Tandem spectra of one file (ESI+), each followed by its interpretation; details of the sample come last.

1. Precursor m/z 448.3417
strong (>30%): 430.3311 [C27H44NO3+ (H2O lost)]
medium (5-30%): 128.0703 [C6H10NO2+] 161.1292 255.2119 [C19H27+] 431.3364 432.3430 445.3134 446.3159 448.3466
weak (<5%): 121.0660 126.0868 145.1002 [C11H13+] 273.2189 429.3166 446.2178
What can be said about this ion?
Composition C27H46NO4+; not identified further. A better scan would help confirm this. (p = 0.98). It comes off at 172 s.

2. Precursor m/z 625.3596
strong (>30%): 344.1724 [C19H24N2O4+•] 468.2498 593.3345 [C33H45N4O6+ (CH4O lost)] 594.3356
medium (5-30%): 180.1004 210.1171 211.1217 [C14H15N2+] 224.1275 [C12H18NO3+] 225.1401 270.1365 271.1419 [C16H19N2O2+] 283.1405 [C12H19N4O4+] 285.1606 [C17H21N2O2+] 286.1624 301.1555 [C17H21N2O3+] 302.1549 [C21H20NO+] 329.1529 [C23H21O2+] 343.1635 [C19H23N2O4+] 345.1747 408.2273 [C24H30N3O3+] 469.2528 625.3667
Best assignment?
Ion C34H49N4O7+, likely [M+H]+ of C34H48N4O7; structure open. A better scan would help confirm this. (p = 0.85). It comes off at 174 s.

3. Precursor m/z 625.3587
strong (>30%): 344.1731 [C22H22N3O+] 468.2456 [C26H34N3O5+] 593.3321 [C33H45N4O6+ (CH4O lost)]
medium (5-30%): 166.0838 197.1045 210.1157 211.1227 [C14H15N2+] 212.1304 [C14H16N2+•] 225.1369 [C15H17N2+] 226.1442 [C12H20NO3+] 269.1296 [C16H17N2O2+] 270.1347 [C13H20NO5+] 271.1427 [C16H19N2O2+] 283.1404 [C12H19N4O4+] 285.1559 [C12H21N4O4+] 301.1559 [C17H21N2O3+] 329.1493 [C18H21N2O4+] 343.1637 [C19H23N2O4+] 345.1725 469.2501 594.3320 625.3644 [C34H49N4O7+ precursor]
What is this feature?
Ion C34H49N4O7+, likely [M+H]+ of C34H48N4O7; structure open. A better scan would help confirm this. (p = 0.84). It comes off at 175 s.

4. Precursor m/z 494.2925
strong (>30%): 396.3254 [C27H42NO+ (H2O4S lost)] 414.3362 [C27H44NO2+ (SO3 lost)] 494.2934 [C27H44NO5S+ precursor]
medium (5-30%): 397.3290 415.3402
weak (<5%): 416.3504
Annotation?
Ion C27H44NO5S+, likely [M+H]+ of C27H43NO5S; structure open. (p = 0.81). It comes off at 175 s.

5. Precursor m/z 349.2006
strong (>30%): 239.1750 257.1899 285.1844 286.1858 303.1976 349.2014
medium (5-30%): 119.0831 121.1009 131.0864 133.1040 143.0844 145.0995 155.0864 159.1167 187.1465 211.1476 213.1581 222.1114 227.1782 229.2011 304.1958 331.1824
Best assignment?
Composition C20H29O5+; not identified further. A better scan would help confirm this. It comes off at 175 s.

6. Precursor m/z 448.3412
strong (>30%): 430.3317 [C27H44NO3+ (H2O lost)]
medium (5-30%): 128.0719 161.1326 [C12H17+] 255.2090 [C19H27+] 428.3100 431.3326 446.3252 448.3411 [C27H46NO4+ precursor]
weak (<5%): 82.0659 100.0764 110.0984 129.0735 136.0646 147.1134 159.1143 273.2251
Identity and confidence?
Composition C27H46NO4+; not identified further. Likely class: Steroids and steroid derivatives. A better scan would help confirm this. (p = 0.98). It comes off at 175 s.

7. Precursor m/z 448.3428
strong (>30%): 430.3304 [C27H44NO3+ (H2O lost)]
medium (5-30%): 100.0756 [C5H10NO+] 128.0706 [C6H10NO2+] 161.1340 255.2093 [C19H27+] 285.1243 428.3116 431.3290 446.3081
weak (<5%): 82.0694 108.0737 110.0688 147.1141 156.0761 156.1057 157.0629 157.1015 [C12H13+] 162.1349 168.0996 173.1349 297.1291 315.1836
Which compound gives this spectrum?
Composition C27H46NO4+; not identified further. A better scan would help confirm this. (p = 0.98). It comes off at 176 s.

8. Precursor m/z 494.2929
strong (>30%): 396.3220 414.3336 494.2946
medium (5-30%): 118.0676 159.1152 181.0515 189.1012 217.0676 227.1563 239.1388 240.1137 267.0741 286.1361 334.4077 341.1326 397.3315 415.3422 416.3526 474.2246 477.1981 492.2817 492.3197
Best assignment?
Best ion formula, uncertain: C27H44NO5S+. It comes off at 176 s.

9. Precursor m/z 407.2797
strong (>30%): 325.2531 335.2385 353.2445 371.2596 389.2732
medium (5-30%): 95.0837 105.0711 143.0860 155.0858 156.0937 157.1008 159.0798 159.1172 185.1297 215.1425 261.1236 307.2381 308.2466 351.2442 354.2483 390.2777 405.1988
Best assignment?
Mass differences fit 2 H2O to 371.2596. By mass alone: 159.1172 C12H15+, 157.1008 C12H13+, 155.0858 C12H11+, 143.0860 C11H11+. It comes off at 177 s.

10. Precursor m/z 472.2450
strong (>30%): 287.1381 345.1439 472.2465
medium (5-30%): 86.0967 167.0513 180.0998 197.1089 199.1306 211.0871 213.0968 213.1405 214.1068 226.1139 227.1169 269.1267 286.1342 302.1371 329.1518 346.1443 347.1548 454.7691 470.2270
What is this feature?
By mass alone: 86.0967 C5H12N+. It comes off at 177 s.

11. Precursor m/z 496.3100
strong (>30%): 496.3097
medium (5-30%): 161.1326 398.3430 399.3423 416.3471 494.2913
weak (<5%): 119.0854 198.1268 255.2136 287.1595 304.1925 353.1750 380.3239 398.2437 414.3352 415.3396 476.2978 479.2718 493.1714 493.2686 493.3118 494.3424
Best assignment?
Best ion formula, uncertain: C27H46NO5S+. It comes off at 179 s.

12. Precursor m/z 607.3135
strong (>30%): 180.1016 [C10H14NO2+] 303.1703 [C17H23N2O3+] 317.1499 [C17H21N2O4+]
medium (5-30%): 120.0816 [C8H10N+] 121.0872 124.0758 [C7H10NO+] 164.0715 166.0867 [C9H12NO2+] 181.0986 257.1351 [C8H21N2O7+] 287.1382 [C16H19N2O3+] 304.1747 315.1306 318.1535 319.1690 [C22H23O2+] 482.2258 [C26H32N3O6+] 484.2413 [C26H34N3O6+]
weak (<5%): 138.0913 [C8H12NO+] 182.1026 [C6H16NO5+] 273.1588 [C16H21N2O2+] 301.1479 607.3118 [C33H43N4O7+ precursor]
Identity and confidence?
Ion C33H43N4O7+, likely [M+H]+ of C33H42N4O7; structure open. (p = 0.70). It comes off at 179 s.

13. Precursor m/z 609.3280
strong (>30%): 180.1021 [C10H14NO2+] 303.1706 [C17H23N2O3+]
medium (5-30%): 124.0750 [C7H10NO+] 138.0908 [C8H12NO+] 181.1054 304.1721 317.1487 [C17H21N2O4+] 484.2407 [C26H34N3O6+]
weak (<5%): 120.0782 121.0864 136.0758 [C8H10NO+] 164.0693 287.1367 318.1548 347.1632 485.2476
Which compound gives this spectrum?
Ion C33H45N4O7+, likely [M+H]+ of C33H44N4O7; structure open. (p = 0.84). It comes off at 180 s.
Structure candidates for C33H44N4O7 [M+H]+, most likely first: CCC1=C(C)C(Cc2[nH]c(Cc3[nH]c(CC4NC(=O)C(C)=C4CCO)c(C)c3CCC(=O)O)c(CCC(=O)O)c2C)NC1=O: 0.30 | CC=C1C(=O)NC(Cc2[nH]c(Cc3[nH]c(=CC4NC(=O)C(C)C4CC)c(=CO)c3CCC(=O)O)c(CCC(=O)O)c2C)C1C: 0.04 | CCC1C(=O)NC(Cc2[nH]c(Cc3[nH]c(C=C4NC(=O)C(C)C4CC)c(C)c3CCC(=O)O)c(CCC(=O)O)c2C)C1=CO: 0.04 | none of these: 0.62

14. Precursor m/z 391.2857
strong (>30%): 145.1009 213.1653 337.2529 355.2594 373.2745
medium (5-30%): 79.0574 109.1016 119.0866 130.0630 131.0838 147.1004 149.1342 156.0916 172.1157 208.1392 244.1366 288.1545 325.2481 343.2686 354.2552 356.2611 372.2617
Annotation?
Mass differences fit H2O to 373.2745, 3 H2O to 337.2529. By mass alone: 145.1009 C11H13+, 109.1016 C8H13+. It comes off at 180 s.

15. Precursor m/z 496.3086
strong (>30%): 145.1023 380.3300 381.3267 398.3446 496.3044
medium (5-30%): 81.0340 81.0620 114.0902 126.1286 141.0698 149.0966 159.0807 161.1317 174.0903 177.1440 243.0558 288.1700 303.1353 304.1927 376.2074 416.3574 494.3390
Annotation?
Best ion formula, uncertain: C27H46NO5S+. It comes off at 180 s.

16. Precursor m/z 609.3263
strong (>30%): 180.1006 [C10H14NO2+] 303.1694 [C17H23N2O3+]
medium (5-30%): 120.0779 124.0756 [C7H10NO+] 136.0705 [C3H10N3O3+] 165.0717 166.0826 [C4H12N3O4+] 181.1027 182.0779 287.1329 [C11H19N4O5+] 304.1713 347.1526 358.1871 [C17H28NO7+] 359.2029 484.2470 [C31H34NO4+]
weak (<5%): 137.0762 191.1138 305.1801 317.1546 [C22H21O2+] 369.1200 606.3008 607.3011
Annotation?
Ion C33H45N4O7+, likely [M+H]+ of C33H44N4O7; structure open. Likely class: Tetrapyrroles and derivatives. (p = 0.83). It comes off at 181 s.
Structure candidates for C33H44N4O7 [M+H]+, most likely first: CCC1=C(C)C(Cc2[nH]c(Cc3[nH]c(CC4NC(=O)C(C)=C4CCO)c(C)c3CCC(=O)O)c(CCC(=O)O)c2C)NC1=O: 0.30 | CC=C1C(=O)NC(Cc2[nH]c(Cc3[nH]c(=CC4NC(=O)C(C)C4CC)c(=CO)c3CCC(=O)O)c(CCC(=O)O)c2C)C1C: 0.04 | CCC1C(=O)NC(Cc2[nH]c(Cc3[nH]c(C=C4NC(=O)C(C)C4CC)c(C)c3CCC(=O)O)c(CCC(=O)O)c2C)C1=CO: 0.04 | none of these: 0.62

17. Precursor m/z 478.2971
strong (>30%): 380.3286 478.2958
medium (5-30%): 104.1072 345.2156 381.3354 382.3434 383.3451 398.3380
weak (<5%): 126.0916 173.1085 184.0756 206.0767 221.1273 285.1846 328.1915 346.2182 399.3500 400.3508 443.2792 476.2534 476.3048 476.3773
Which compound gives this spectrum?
Best ion formula, uncertain: C27H44NO4S+. A better scan would help confirm this. It comes off at 181 s.

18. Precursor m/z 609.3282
strong (>30%): 180.1016 [C10H14NO2+] 303.1694 [C17H23N2O3+] 484.2445
medium (5-30%): 124.0721 164.0721 181.1033 182.0819 [C9H12NO3+] 287.1405 301.1513 304.1712 305.1866 [C17H25N2O3+] 485.2406 609.3227 [C33H45N4O7+ precursor]
weak (<5%): 120.0799 [C8H10N+] 125.0770 166.0877 292.2048 [C21H26N+] 344.1694 607.2228
Annotation?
Ion C33H45N4O7+, likely [M+H]+ of C33H44N4O7; structure open. (p = 0.83). It comes off at 182 s.
Structure candidates for C33H44N4O7 [M+H]+, most likely first: CCC1=C(C)C(Cc2[nH]c(Cc3[nH]c(CC4NC(=O)C(C)=C4CCO)c(C)c3CCC(=O)O)c(CCC(=O)O)c2C)NC1=O: 0.30 | CC=C1C(=O)NC(Cc2[nH]c(Cc3[nH]c(=CC4NC(=O)C(C)C4CC)c(=CO)c3CCC(=O)O)c(CCC(=O)O)c2C)C1C: 0.04 | CCC1C(=O)NC(Cc2[nH]c(Cc3[nH]c(C=C4NC(=O)C(C)C4CC)c(C)c3CCC(=O)O)c(CCC(=O)O)c2C)C1=CO: 0.04 | none of these: 0.62

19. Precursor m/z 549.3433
strong (>30%): 299.1752 [C18H23N2O2+] 300.1818 [C18H24N2O2+•] 549.3435 [C32H45N4O4+ precursor]
medium (5-30%): 225.1381 [C15H17N2+] 301.1850 425.2665 [C27H37O4+]
weak (<5%): 136.0737 164.0709 [C9H10NO2+] 195.0934 197.1047 209.1078 [C14H13N2+] 210.1179 211.1210 [C11H17NO3+•] 212.1313 226.1439 227.1536 [C15H19N2+] 239.1552 [C16H19N2+] 241.1697 [C16H21N2+] 271.1446 [C16H19N2O2+] 285.1581 [C17H21N2O2+] 424.2625 [C30H34NO+] 426.2726
Annotation?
Ion C32H45N4O4+, likely [M+H]+ of C32H44N4O4; structure open. Likely class: Tetrapyrroles and derivatives. A better scan would help confirm this. (p = 0.88). It comes off at 184 s.

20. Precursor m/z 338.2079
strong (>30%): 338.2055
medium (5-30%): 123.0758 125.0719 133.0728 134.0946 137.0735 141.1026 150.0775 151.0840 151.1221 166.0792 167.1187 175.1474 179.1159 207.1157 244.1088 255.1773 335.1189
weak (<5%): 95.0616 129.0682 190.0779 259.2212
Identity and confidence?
By mass alone: 151.1221 C9H15N2+, 141.1026 C7H13N2O+. It comes off at 184 s.

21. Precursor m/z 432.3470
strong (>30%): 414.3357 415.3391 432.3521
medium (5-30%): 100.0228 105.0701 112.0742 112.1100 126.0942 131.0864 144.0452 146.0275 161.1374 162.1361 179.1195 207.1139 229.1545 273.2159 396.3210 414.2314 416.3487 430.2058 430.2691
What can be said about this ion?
Mass differences fit H2O to 414.3357. By mass alone: 105.0701 C8H9+. It comes off at 184 s.

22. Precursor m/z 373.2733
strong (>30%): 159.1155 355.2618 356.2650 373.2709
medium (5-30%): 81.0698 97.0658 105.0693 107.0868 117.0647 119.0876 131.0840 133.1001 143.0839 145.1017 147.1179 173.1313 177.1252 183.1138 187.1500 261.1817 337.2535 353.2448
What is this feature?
Best ion formula, uncertain: C24H37O3+. A better scan would help confirm this. It comes off at 187 s.

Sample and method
Organism or sample type: Homo sapiens
Acquired on: maXis
This injection: method: reverse phase C18, ESI positive, maXis II; material: feces; extract: methanol-water (1:1); clinical group: healthy
Project: twin study
Tags: fecal, NAFLD, twins
